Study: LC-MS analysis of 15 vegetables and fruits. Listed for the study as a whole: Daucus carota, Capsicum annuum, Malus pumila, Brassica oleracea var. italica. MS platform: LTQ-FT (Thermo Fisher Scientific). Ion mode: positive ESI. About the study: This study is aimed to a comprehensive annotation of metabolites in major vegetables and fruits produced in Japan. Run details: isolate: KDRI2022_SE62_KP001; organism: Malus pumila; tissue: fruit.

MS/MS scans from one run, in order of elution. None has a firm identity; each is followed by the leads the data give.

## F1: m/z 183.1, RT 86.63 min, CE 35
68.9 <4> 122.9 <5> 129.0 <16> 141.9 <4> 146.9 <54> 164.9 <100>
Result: Ion formula probably C6H15O6+. This spectrum alone may not be enough to confirm it.

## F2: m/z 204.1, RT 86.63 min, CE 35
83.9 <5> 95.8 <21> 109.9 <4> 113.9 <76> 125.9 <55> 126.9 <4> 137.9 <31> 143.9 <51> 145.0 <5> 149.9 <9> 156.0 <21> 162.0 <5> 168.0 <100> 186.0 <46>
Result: Ion formula probably C8H14NO5+. This spectrum alone may not be enough to confirm it.

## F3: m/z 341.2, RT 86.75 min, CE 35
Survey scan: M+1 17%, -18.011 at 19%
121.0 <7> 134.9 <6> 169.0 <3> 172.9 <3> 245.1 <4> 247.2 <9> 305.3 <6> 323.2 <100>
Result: Ion formula probably C23H33O2+. This spectrum alone may not be enough to confirm it.

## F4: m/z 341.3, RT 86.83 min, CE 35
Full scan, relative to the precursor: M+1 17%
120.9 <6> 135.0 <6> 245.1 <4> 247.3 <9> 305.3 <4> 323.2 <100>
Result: Ion formula probably C23H33O2+. This spectrum alone may not be enough to confirm it.

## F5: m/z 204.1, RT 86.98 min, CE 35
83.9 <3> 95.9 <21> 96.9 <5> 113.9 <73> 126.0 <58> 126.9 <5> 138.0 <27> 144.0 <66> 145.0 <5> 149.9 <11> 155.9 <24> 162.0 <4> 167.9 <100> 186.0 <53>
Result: Ion formula probably C8H14NO5+. This spectrum alone may not be enough to confirm it.

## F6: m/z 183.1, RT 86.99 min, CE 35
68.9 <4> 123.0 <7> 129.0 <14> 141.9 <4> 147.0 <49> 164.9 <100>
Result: Ion formula probably C6H15O6+. This spectrum alone may not be enough to confirm it.

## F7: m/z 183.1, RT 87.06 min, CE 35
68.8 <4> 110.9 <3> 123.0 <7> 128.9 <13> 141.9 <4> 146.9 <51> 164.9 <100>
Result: Ion formula probably C6H15O6+. This spectrum alone may not be enough to confirm it.

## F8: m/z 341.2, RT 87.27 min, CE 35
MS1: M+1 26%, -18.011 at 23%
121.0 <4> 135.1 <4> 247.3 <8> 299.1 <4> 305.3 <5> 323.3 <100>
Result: Ion formula probably C23H33O2+. This spectrum alone may not be enough to confirm it.

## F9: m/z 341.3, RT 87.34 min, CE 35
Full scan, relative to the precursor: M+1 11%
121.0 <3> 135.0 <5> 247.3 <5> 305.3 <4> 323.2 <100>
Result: Ion formula probably C23H33O2+. This spectrum alone may not be enough to confirm it.

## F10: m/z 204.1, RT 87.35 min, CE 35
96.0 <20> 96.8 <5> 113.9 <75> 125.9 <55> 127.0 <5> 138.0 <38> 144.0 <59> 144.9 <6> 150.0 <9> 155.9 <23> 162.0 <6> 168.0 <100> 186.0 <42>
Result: Ion formula probably C8H14NO5+. This spectrum alone may not be enough to confirm it.

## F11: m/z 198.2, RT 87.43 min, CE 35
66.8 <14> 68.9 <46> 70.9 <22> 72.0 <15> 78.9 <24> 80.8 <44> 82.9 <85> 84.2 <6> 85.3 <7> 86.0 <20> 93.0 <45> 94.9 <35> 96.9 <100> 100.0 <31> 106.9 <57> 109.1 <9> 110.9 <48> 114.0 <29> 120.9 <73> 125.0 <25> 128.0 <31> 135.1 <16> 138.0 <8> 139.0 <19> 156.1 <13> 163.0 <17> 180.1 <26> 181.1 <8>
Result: Ion formula probably C12H24NO+. This spectrum alone may not be enough to confirm it.

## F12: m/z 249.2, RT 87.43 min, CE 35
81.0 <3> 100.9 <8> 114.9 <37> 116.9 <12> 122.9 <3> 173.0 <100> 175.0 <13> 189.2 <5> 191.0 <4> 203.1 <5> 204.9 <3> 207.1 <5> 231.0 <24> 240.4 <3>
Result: Ion formula probably C13H29O4+. This spectrum alone may not be enough to confirm it.

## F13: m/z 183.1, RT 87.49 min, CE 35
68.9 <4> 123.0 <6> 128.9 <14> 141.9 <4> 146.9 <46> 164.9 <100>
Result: Ion formula probably C6H15O6+. This spectrum alone may not be enough to confirm it.

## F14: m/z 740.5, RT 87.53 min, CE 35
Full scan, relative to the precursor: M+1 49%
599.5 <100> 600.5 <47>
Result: Ion formula probably C41H75NO8P+. This spectrum alone may not be enough to confirm it.

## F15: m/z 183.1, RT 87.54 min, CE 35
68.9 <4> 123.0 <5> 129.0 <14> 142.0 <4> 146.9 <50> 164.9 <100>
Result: Ion formula probably C6H15O6+. This spectrum alone may not be enough to confirm it.

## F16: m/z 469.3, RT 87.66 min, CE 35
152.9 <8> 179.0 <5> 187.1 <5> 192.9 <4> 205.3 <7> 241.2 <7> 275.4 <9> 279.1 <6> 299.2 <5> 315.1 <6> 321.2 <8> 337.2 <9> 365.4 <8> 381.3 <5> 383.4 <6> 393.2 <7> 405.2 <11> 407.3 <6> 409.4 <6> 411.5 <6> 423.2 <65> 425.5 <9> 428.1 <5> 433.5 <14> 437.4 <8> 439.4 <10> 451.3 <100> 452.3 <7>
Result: Ion formula probably C30H45O4+. This spectrum alone may not be enough to confirm it.

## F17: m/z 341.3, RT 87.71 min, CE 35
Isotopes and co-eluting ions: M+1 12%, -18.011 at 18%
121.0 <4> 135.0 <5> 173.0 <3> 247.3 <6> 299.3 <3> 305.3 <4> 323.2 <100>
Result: Ion formula probably C23H33O2+. This spectrum alone may not be enough to confirm it.

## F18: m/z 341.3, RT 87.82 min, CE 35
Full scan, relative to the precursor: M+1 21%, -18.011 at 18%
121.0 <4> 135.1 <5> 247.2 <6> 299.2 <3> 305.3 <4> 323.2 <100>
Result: Ion formula probably C23H33O2+. This spectrum alone may not be enough to confirm it.

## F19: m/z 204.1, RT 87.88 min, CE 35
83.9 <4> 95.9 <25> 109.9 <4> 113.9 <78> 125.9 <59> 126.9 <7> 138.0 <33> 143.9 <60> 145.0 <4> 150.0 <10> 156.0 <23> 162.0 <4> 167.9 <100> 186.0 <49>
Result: Ion formula probably C8H14NO5+. This spectrum alone may not be enough to confirm it.
